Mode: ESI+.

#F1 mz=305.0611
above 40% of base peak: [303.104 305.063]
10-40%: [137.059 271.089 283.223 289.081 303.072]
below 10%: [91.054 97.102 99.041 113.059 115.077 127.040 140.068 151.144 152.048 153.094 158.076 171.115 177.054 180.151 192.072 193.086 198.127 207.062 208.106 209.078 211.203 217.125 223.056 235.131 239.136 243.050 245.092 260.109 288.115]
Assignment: Fragments with one fitting formula: 97.102 C7H13+, 91.054 C7H7+. No formula scored well. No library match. Elutes at 1.8 min.

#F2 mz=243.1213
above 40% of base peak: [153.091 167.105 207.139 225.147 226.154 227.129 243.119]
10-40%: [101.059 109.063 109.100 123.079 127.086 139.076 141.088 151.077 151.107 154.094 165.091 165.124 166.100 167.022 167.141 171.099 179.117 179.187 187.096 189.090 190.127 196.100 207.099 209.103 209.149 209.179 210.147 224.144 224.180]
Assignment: Precursor loses 2 H2O to 207.099, 3 H2O to 189.090. Fragments with one fitting formula: 151.107 C5H15N2O3+. No formula scored well. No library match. Elutes at 2.3 min.

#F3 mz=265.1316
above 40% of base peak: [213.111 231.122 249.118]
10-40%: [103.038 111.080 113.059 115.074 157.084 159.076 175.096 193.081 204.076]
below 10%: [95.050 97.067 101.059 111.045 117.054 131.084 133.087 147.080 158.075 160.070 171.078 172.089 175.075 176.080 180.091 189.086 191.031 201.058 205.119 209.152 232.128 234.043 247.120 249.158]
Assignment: Fragments with one fitting formula: 117.054 C5H9O3+, 103.038 C4H7O3+. No formula scored well. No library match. Elutes at 2.6 min.

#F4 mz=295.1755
above 40% of base peak: [117.091 [C6H13O2+] 179.091 [C7H15O5+] 279.137 295.177 [C13H27O7+ (precursor)]]
10-40%: [103.040 [C4H7O3+] 121.048 [C4H9O4+] 161.081 [C7H13O4+] 175.133 [C9H19O3+] 199.074 211.074 237.132 [C10H21O6+ loss of C3H6O] 261.170]
below 10%: [103.075 [C5H11O2+] 117.054 [C5H9O3+] 122.055 123.078 131.048 [C9H7O+] 131.071 [C6H11O3+] 133.087 135.098 162.081 175.160 176.135 185.096 194.075 195.100 [C11H15O3+] 203.128 [C10H19O4+ loss of C3H8O3] 213.090 219.121 [C10H19O5+ loss of C3H8O2] 225.091 237.087 238.090 238.141 243.157 253.129 [C10H21O7+ loss of C3H6] 261.123]
Assignment: Likely formula C13H26O7 ([M+H]+, ion C13H27O7+). Elutes at 2.9 min.

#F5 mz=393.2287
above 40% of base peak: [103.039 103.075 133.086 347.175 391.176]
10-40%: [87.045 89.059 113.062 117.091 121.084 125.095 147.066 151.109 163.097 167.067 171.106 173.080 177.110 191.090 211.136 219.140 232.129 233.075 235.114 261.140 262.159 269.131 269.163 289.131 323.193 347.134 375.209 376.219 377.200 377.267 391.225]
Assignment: Fragments with one fitting formula: 103.039 C4H7O3+, 89.059 C4H9O2+, 87.045 C4H7O2+. Commonly read as 89.059 (polyethylene glycol unit), though other structures fit. No formula scored well. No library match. Elutes at 3.4 min.

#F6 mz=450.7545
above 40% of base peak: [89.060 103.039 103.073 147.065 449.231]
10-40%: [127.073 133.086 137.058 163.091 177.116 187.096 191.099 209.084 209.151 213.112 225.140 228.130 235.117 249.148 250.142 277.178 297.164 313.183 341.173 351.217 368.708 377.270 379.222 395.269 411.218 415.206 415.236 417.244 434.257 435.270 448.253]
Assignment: Fragments with one fitting formula: 103.039 C4H7O3+, 89.060 C4H9O2+. Commonly read as 89.060 (polyethylene glycol unit), though other structures fit. No formula scored well. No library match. Elutes at 3.6 min.

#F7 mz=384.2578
above 40% of base peak: [117.054 [C5H9O3+] 131.069 367.234 [C17H35O8+ loss of NH3]]
10-40%: [117.091 [C6H13O2+] 175.096 [C8H15O4+] 179.126 189.109 233.139 368.233 384.258 [C17H38NO8+ (precursor)]]
below 10%: [99.045 [C5H7O2+] 103.074 [C5H11O2+] 118.057 132.073 133.087 [C6H13O3+] 135.104 147.099 157.096 161.098 161.117 [C8H17O3+] 175.134 [C9H19O3+] 208.057 215.138 219.161 237.168 [C11H25O5+] 247.157 278.212 291.181 [C14H27O6+ loss of C3H11NO2] 310.198 315.178 349.201 351.218 365.196 365.255 367.162 382.237]
Assignment: Likely formula C17H34O8 ([M+NH4]+, ion C17H38NO8+). This scan alone may not settle the call. Elutes at 3.6 min.

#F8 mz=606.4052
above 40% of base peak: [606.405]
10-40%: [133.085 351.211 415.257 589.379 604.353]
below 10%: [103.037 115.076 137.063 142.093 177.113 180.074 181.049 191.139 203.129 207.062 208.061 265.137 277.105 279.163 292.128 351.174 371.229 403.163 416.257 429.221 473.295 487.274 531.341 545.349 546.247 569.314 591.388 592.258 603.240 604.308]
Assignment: Precursor loses NH3 to 589.379. Fragments with one fitting formula: 115.076 C6H11O2+. No formula scored well. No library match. Elutes at 3.6 min.

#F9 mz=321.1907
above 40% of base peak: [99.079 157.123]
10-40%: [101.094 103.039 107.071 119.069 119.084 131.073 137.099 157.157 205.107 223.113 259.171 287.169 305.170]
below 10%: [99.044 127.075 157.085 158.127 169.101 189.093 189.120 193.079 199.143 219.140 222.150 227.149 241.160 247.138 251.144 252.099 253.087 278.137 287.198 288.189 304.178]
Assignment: Fragments with one fitting formula: 157.123 C9H17O2+, 103.039 C4H7O3+. Tentative formulas, best first: C15H29O7+, score 0.43. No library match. Elutes at 3.8 min.

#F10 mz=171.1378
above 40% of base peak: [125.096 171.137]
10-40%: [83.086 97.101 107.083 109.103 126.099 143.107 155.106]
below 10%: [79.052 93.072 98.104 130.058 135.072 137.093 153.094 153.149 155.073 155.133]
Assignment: Precursor loses C2H4 to 143.107, C2H6O to 125.096. Fragments with one fitting formula: 143.107 C8H15O2+, 97.101 C7H13+, 83.086 C6H11+. Tentative formulas, best first: C10H19O2+, score 0.40. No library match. Elutes at 4.5 min.

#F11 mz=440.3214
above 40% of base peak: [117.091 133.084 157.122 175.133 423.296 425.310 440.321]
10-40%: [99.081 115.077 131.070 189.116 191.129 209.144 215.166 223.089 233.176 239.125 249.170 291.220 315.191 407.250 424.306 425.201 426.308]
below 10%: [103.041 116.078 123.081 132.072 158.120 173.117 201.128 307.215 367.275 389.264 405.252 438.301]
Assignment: Precursor loses NH3 to 423.296. Fragments with one fitting formula: 123.081 C8H11O+. No formula scored well. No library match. Elutes at 4.5 min.

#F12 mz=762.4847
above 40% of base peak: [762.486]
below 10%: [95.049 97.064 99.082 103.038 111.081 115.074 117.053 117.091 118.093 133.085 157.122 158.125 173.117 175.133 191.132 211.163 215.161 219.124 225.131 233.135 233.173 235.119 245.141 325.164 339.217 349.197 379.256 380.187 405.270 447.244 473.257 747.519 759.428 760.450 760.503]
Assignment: Fragments with one fitting formula: 117.091 C6H13O2+, 111.081 C7H11O+, 103.038 C4H7O3+. No formula scored well. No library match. Elutes at 4.9 min.

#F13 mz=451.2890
above 40% of base peak: [157.123 [C9H17O2+]]
10-40%: [99.080 [C6H11O+] 103.039 [C4H7O3+] 158.124 215.164 [C12H23O3+]]
below 10%: [87.047 89.059 101.098 115.075 [C6H11O2+] 117.091 [C6H13O2+] 131.069 161.082 [C7H13O4+] 175.128 179.087 216.164 233.175 237.131 449.248 449.283]
Assignment: Likely formula C22H42O9 ([M+H]+, ion C22H43O9+). Elutes at 5.0 min.

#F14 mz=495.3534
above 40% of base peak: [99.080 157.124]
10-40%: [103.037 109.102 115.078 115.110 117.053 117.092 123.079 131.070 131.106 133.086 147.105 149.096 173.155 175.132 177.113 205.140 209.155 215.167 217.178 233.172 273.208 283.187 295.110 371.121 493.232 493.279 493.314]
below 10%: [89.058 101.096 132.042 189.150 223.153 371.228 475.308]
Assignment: Fragments with one fitting formula: 173.155 C10H21O2+, 117.092 C6H13O2+, 117.053 C5H9O3+, 109.102 C8H13+. No formula scored well. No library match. Elutes at 5.2 min.

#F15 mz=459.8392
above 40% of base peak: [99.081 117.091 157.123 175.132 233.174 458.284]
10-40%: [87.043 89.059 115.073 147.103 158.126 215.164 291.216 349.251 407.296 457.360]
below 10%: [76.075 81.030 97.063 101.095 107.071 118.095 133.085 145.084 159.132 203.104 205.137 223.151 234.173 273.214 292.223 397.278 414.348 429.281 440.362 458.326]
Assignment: Fragments with one fitting formula: 157.123 C9H17O2+, 107.071 C4H11O3+, 99.081 C6H11O+, 89.059 C4H9O2+, 87.043 C4H7O2+, 76.075 C3H10NO+. No formula scored well. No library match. Elutes at 7.2 min.

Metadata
Instrument: maXis
Run type: blank
Study: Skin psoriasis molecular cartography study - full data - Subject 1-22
